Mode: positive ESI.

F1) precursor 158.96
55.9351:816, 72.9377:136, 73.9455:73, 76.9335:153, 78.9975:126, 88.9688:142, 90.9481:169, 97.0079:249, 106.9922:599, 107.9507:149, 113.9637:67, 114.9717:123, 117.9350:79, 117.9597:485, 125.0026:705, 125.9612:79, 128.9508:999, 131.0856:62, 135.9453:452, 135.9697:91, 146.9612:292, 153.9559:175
Likely inorganic or metal-containing ion. Elutes at 268 s.

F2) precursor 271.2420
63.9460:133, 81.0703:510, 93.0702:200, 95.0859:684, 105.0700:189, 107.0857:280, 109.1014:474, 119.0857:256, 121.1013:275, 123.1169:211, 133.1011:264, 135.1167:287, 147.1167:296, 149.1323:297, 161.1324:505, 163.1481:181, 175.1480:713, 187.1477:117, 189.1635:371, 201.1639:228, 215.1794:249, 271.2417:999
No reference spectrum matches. No confident formula. Fragments with one fitting formula: 163.1481 C12H19+, 119.0857 C9H11+, 109.1014 C8H13+, 107.0857 C8H11+, 105.0700 C8H9+, 95.0859 C7H11+, 93.0702 C7H9+, 81.0703 C6H9+. Elutes at 269 s.

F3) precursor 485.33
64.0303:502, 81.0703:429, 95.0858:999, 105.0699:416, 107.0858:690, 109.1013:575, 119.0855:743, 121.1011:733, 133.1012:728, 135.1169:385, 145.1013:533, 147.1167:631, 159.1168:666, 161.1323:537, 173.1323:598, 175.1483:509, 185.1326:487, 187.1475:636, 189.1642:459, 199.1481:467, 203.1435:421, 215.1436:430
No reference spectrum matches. No confident formula. Fragments with one fitting formula: 173.1323 C13H17+, 119.0855 C9H11+, 109.1013 C8H13+, 107.0858 C8H11+, 105.0699 C8H9+, 95.0858 C7H11+, 81.0703 C6H9+. Elutes at 270 s.

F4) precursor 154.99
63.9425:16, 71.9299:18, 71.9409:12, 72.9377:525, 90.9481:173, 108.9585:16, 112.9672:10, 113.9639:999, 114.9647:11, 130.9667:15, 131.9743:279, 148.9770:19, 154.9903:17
Likely inorganic or metal-containing ion. Elutes at 270 s.

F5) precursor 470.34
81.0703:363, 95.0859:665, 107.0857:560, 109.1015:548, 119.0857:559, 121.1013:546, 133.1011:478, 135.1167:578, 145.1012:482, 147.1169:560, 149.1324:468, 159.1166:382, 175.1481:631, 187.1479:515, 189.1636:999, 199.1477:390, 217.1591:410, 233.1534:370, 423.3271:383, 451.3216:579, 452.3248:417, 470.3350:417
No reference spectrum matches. No confident formula. Fragments with one fitting formula: 119.0857 C9H11+, 109.1015 C8H13+, 107.0857 C8H11+, 95.0859 C7H11+, 81.0703 C6H9+. Elutes at 271 s.

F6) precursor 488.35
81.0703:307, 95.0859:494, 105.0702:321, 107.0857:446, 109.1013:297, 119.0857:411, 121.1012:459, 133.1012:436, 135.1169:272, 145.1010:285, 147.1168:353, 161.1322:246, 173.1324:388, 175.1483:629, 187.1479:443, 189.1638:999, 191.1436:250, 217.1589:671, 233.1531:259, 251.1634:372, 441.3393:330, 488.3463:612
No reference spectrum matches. No confident formula. Fragments with one fitting formula: 173.1324 C13H17+, 119.0857 C9H11+, 109.1013 C8H13+, 107.0857 C8H11+, 105.0702 C8H9+, 95.0859 C7H11+, 81.0703 C6H9+. Elutes at 271 s.

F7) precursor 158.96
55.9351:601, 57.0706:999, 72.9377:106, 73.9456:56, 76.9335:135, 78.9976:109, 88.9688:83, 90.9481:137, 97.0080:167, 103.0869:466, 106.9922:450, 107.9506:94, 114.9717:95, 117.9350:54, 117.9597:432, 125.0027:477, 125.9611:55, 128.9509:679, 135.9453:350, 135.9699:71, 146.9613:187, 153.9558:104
Likely inorganic or metal-containing ion. Elutes at 272 s.

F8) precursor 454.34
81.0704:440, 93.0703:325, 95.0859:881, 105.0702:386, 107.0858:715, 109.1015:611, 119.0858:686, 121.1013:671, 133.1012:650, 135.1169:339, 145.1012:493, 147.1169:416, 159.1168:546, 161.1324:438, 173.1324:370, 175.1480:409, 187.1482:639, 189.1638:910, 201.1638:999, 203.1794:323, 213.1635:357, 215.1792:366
The ion is C30H45O3+. Likely class: Prenol lipids. What was isolated is the M+1 isotope of that ion. Elutes at 272 s.

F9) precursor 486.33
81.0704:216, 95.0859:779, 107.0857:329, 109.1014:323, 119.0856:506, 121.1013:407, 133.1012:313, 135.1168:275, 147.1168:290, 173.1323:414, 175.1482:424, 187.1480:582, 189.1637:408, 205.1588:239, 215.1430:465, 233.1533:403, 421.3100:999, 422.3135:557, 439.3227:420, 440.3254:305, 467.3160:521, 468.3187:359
Likely formula C30H44O5 ([M+H]+, ion C30H45O5+). Likely class: Prenol lipids. What was isolated is the M+1 isotope of that ion. Elutes at 272 s.

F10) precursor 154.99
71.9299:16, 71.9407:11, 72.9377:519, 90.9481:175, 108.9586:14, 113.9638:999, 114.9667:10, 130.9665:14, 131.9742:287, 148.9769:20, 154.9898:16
Likely inorganic or metal-containing ion. Elutes at 274 s.

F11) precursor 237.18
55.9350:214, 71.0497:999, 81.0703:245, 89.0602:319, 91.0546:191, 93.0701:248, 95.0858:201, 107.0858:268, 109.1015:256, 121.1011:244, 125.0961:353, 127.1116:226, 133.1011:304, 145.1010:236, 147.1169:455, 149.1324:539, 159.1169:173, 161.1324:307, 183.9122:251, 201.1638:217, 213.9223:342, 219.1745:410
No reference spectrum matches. No confident formula. Fragments with one fitting formula: 89.0602 C4H9O2+. Possible markers: 89.0602 (polyethylene glycol unit). Elutes at 274 s.

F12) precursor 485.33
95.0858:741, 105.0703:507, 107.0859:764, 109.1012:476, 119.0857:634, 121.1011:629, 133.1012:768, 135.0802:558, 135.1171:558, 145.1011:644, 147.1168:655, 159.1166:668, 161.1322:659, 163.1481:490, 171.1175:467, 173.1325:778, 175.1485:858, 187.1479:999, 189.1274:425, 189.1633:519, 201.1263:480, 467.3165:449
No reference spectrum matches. No confident formula. Fragments with one fitting formula: 173.1325 C13H17+, 171.1175 C13H15+, 163.1481 C12H19+, 119.0857 C9H11+, 109.1012 C8H13+, 107.0859 C8H11+, 105.0703 C8H9+, 95.0858 C7H11+. Elutes at 276 s.

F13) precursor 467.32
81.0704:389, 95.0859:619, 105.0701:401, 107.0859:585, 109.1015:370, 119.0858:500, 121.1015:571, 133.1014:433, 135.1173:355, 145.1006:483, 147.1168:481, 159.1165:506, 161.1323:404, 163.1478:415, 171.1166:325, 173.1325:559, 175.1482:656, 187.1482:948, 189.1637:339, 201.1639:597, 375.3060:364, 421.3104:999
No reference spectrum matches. No confident formula. Fragments with one fitting formula: 173.1325 C13H17+, 171.1166 C13H15+, 163.1478 C12H19+, 119.0858 C9H11+, 109.1015 C8H13+, 107.0859 C8H11+, 105.0701 C8H9+, 95.0859 C7H11+, 81.0704 C6H9+. Elutes at 277 s.

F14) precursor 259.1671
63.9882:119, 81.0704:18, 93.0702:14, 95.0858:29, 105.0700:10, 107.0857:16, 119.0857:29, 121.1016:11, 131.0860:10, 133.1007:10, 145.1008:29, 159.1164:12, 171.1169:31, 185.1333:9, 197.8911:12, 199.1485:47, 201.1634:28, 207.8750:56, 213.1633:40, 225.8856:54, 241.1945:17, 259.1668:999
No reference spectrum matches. No confident formula. Fragments with one fitting formula: 119.0857 C9H11+, 107.0857 C8H11+, 105.0700 C8H9+, 95.0858 C7H11+, 93.0702 C7H9+, 81.0704 C6H9+. Elutes at 277 s.

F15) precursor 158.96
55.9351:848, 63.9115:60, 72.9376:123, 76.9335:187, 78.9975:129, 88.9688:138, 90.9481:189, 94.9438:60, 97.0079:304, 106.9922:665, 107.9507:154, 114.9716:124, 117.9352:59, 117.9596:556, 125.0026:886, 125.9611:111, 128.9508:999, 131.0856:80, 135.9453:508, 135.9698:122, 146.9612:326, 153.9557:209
Likely inorganic or metal-containing ion. Elutes at 278 s.

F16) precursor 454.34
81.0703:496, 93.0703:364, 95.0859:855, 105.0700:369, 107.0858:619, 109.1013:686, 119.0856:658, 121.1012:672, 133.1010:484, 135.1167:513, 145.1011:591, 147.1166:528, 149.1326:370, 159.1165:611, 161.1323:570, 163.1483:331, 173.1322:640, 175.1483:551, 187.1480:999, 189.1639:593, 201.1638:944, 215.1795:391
The ion is C30H45O3+. Likely class: Prenol lipids. What was isolated is the M+1 isotope of that ion. Elutes at 279 s.

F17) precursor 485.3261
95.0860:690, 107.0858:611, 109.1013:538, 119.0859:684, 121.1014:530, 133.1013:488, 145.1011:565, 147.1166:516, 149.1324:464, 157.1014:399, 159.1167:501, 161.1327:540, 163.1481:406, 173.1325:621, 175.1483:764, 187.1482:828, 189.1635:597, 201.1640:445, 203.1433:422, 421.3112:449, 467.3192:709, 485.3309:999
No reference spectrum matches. No confident formula. Fragments with one fitting formula: 173.1325 C13H17+, 163.1481 C12H19+, 157.1014 C12H13+, 119.0859 C9H11+, 109.1013 C8H13+, 107.0858 C8H11+, 95.0860 C7H11+. Elutes at 280 s.

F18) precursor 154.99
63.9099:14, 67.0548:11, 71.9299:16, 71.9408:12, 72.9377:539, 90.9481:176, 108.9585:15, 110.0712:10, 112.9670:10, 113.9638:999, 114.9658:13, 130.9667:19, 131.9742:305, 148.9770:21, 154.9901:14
Likely inorganic or metal-containing ion. Elutes at 280 s.

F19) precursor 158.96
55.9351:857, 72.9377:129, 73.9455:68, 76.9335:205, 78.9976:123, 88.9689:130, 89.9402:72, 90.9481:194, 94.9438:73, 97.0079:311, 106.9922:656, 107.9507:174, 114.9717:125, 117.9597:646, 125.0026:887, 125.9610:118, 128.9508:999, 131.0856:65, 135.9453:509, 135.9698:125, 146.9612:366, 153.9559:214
Likely inorganic or metal-containing ion. Elutes at 282 s.

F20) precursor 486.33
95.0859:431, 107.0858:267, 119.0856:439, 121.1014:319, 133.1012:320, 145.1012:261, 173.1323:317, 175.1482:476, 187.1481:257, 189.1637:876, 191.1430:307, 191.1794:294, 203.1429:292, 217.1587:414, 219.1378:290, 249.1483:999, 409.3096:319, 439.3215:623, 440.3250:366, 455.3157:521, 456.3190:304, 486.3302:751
Likely formula C30H44O5 ([M+H]+, ion C30H45O5+). What was isolated is the M+1 isotope of that ion. Elutes at 282 s.

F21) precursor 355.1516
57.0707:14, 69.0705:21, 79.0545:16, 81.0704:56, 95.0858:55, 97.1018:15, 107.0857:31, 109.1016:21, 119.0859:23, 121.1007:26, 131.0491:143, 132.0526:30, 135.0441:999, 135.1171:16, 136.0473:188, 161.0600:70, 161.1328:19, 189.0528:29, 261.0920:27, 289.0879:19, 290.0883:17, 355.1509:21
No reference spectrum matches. No confident formula. Fragments with one fitting formula: 95.0858 C7H11+, 81.0704 C6H9+. Elutes at 283 s.

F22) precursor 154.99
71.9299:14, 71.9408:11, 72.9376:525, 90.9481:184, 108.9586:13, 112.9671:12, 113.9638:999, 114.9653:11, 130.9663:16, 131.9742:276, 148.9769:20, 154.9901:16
Likely inorganic or metal-containing ion. Elutes at 284 s.

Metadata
Source: Euphorbiaceae
Instrument: Q-Exactive Plus
Preparation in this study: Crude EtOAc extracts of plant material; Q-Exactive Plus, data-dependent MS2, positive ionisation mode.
Material: plant crude extract
Setting: New Caledonia
Method: Q-Exactive Plus, ddMS2, positive mode
Extract: ethyl acetate
Study: New Caledonian Euphorbiaceae part1
Tags: euphorbiaceae, new-caledonia
